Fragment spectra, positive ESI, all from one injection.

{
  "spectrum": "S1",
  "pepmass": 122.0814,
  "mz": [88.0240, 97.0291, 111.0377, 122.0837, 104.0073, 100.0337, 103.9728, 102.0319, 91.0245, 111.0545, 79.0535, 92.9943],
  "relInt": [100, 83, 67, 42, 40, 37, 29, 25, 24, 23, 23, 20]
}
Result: Tentative composition C4H12NO3+. Much of the strong signal is not assigned to this ion. Retention time: 1.8 min.

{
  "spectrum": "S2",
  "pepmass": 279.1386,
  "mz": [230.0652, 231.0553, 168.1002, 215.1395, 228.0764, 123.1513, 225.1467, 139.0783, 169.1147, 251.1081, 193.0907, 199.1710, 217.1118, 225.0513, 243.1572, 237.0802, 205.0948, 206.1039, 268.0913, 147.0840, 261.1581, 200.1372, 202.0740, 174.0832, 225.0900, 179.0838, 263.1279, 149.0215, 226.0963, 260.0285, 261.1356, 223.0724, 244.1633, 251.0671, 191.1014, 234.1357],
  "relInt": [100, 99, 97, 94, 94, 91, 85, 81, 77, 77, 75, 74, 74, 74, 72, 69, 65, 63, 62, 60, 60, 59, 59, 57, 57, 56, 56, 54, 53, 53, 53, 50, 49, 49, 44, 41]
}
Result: Tentative composition C19H19O2+. May be an in-source fragment. Much of the strong signal is not assigned to this ion. Retention time: 3.4 min.

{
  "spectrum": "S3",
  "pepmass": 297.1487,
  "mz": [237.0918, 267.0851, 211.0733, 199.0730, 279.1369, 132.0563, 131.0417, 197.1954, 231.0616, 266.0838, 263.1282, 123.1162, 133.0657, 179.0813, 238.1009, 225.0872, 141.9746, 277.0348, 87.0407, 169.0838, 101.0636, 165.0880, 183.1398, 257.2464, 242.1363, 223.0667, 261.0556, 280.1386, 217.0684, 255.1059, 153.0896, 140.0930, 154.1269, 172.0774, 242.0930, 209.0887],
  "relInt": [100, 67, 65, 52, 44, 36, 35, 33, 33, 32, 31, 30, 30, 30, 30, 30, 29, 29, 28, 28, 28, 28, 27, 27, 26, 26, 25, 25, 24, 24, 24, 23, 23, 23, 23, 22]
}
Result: Tentative composition C19H21O3+. Much of the strong signal is not assigned to this ion. Retention time: 2.8 min.

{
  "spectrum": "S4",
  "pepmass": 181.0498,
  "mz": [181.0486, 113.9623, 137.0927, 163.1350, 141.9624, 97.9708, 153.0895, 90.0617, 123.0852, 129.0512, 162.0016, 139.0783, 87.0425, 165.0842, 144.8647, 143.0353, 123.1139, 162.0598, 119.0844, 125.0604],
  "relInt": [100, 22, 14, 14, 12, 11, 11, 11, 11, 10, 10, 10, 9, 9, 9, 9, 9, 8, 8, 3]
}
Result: Ion formula C9H9O4+; adduct and structure open. This scan alone may not settle the call. Much of the strong signal is not assigned to this ion. Retention time: 2.9 min.

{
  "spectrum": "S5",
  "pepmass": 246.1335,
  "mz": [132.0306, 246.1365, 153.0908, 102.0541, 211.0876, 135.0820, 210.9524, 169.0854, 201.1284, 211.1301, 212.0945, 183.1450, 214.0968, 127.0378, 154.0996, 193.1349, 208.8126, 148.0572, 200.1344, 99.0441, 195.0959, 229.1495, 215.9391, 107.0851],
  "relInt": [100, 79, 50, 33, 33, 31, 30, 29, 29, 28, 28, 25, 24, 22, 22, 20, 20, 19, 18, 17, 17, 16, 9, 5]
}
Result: Low-mass fragments fit 107.0851 C8H11+, 99.0441 C5H7O2+. Retention time: 2.2 min.

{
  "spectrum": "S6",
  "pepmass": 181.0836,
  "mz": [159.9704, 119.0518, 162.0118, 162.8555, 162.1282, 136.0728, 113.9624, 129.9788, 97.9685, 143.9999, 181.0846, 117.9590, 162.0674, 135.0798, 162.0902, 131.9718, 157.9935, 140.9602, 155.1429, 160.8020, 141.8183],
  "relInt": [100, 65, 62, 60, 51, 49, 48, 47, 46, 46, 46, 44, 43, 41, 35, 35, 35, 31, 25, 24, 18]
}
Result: Unknown. Retention time: 0.9 min.

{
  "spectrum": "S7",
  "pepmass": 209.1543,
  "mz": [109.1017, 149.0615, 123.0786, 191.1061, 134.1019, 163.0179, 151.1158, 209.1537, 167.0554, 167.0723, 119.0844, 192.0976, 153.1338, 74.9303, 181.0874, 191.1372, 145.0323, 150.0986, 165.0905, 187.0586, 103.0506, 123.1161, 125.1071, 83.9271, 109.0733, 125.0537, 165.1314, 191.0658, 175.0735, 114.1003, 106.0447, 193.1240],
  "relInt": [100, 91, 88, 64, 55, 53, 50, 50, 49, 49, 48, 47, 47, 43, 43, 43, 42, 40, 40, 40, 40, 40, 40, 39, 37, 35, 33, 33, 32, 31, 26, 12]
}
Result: Tentative composition C13H21O2+. Much of the strong signal is not assigned to this ion. Retention time: 3.1 min.

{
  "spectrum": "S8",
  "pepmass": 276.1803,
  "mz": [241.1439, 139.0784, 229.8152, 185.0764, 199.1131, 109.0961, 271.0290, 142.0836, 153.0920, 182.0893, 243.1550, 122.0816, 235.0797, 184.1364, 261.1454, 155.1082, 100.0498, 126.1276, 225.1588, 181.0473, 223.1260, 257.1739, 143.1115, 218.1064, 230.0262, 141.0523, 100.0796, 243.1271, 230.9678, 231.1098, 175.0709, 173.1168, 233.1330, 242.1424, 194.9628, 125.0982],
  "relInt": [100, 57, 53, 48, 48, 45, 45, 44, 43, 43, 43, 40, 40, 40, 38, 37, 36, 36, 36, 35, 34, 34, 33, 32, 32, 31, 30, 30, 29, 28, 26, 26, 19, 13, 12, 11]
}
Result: Losses from the precursor: H2O + NH3 to 241.1439. Low-mass fragments fit 126.1276 C8H16N+, 122.0816 C4H12NO3+. Retention time: 2.9 min.

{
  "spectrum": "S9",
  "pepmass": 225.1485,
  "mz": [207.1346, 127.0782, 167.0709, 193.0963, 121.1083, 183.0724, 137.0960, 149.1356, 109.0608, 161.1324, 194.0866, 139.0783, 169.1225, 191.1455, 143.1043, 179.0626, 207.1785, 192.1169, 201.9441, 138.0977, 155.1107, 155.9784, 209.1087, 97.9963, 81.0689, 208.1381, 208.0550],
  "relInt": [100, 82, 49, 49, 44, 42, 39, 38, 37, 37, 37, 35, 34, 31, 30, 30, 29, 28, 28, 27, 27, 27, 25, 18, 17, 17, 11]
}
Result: Losses from the precursor: CH2O2 + H2O to 161.1324. Low-mass fragments fit 169.1225 C10H17O2+, 167.0709 C9H11O3+, 161.1324 C12H17+, 137.0960 C9H13O+. Retention time: 3.3 min.

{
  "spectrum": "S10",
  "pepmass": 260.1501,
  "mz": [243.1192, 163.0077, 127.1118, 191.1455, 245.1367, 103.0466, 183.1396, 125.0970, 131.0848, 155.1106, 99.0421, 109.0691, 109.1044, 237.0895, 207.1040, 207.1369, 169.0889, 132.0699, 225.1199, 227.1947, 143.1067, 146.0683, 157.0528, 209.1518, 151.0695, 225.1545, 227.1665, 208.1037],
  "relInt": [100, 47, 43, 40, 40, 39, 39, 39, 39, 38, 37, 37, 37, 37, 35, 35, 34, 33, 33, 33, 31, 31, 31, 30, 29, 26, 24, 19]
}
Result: Low-mass fragments fit 143.1067 C8H15O2+, 127.1118 C8H15O+. Retention time: 2.9 min.

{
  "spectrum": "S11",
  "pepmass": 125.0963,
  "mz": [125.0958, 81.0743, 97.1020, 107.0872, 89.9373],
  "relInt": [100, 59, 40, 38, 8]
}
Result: Ion formula C8H13O+; adduct and structure open. This scan alone may not settle the call. Retention time: 3.2 min.

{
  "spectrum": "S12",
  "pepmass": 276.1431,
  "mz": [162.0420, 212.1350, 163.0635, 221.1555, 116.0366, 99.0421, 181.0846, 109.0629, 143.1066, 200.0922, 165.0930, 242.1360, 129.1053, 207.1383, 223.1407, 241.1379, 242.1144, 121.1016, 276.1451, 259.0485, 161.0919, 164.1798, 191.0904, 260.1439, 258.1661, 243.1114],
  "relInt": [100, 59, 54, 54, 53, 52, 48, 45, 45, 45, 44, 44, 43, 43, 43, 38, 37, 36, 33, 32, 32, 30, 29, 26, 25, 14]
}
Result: Low-mass fragments fit 143.1066 C8H15O2+, 121.1016 C9H13+. Retention time: 2.2 min.

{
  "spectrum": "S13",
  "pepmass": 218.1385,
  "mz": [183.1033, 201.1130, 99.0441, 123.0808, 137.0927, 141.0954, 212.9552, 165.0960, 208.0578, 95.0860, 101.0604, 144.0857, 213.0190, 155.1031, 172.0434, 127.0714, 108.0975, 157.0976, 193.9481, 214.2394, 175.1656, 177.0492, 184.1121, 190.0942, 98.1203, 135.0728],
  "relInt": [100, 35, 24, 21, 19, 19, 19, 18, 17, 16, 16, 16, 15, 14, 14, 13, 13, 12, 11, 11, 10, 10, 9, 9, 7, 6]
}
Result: Ion formula C10H20NO4+; adduct and structure open. Retention time: 2.1 min.

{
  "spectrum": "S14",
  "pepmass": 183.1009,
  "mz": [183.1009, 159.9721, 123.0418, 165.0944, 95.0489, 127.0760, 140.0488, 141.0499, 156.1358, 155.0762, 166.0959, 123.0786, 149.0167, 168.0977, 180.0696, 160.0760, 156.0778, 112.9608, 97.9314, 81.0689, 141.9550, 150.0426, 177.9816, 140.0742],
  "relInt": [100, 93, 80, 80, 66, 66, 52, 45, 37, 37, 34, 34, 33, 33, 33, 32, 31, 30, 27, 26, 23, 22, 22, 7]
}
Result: Losses from the precursor: C2H4O2 to 123.0786. Low-mass fragments fit 127.0760 C7H11O2+, 95.0489 C6H7O+. Retention time: 2.7 min.

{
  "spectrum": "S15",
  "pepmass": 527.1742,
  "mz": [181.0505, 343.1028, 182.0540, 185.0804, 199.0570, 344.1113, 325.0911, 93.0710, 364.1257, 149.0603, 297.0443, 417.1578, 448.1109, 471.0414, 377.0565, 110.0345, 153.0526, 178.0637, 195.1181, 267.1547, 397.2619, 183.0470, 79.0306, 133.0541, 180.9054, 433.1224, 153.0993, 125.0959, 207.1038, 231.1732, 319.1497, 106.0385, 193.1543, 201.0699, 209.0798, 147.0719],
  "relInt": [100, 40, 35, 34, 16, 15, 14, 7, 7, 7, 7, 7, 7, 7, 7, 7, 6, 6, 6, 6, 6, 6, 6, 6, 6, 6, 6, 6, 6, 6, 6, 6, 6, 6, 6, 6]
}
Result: Tentative composition C22H32NaO13+. Retention time: 3.4 min.
Peak assignments: 125.0959: C8H13O+; 149.0603: C9H9O2+; 153.0526: C6H10NaO3+; 181.0505: C9H9O4+; 185.0804: C9H13O4+; 199.0570: C7H12NaO5+; 201.0699: C16H9+; 209.0798: C11H13O4+; 297.0443: C9H13O11+; 325.0911: C15H17O8+; 343.1028: C15H19O9+; 344.1113: C15H20O9+•

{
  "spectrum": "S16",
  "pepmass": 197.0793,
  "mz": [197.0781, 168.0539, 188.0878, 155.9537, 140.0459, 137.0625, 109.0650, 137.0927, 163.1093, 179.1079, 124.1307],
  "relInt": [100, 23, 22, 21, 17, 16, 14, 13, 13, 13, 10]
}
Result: Tentative composition C8H14NaO4+. Another ion of the same compound would help confirm this. Retention time: 2.8 min.

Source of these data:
Source: Homo sapiens
Instrument: maXis
Clinical group: healthy
Extract: ethanol-water (1:1)
Method: C18 reverse phase, ESI positive, maXis
Material: skin swab
Data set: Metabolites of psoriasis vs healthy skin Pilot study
